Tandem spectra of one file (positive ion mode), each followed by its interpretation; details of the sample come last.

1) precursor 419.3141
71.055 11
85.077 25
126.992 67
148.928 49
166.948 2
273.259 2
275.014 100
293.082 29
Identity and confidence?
Composition C26H43O4+; not identified further. This scan alone may not settle the call. Much of the strong signal is not assigned to this ion. tR 923 s.

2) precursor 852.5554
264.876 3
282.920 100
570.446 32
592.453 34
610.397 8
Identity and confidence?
Best ion formula, uncertain: C43H83NO13P+. This ion alone may not settle the call. Much of the strong signal is not assigned to this ion. tR 925 s.

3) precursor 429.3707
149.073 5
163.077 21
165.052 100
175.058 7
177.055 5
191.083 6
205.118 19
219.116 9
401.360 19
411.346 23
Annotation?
Composition C29H49O2+; not identified further. This scan alone may not settle the call. Much of the strong signal is not assigned to this ion. tR 932 s.

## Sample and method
Organism or sample type: Homo sapiens
MS platform: LTQ Velos ETD
Preparation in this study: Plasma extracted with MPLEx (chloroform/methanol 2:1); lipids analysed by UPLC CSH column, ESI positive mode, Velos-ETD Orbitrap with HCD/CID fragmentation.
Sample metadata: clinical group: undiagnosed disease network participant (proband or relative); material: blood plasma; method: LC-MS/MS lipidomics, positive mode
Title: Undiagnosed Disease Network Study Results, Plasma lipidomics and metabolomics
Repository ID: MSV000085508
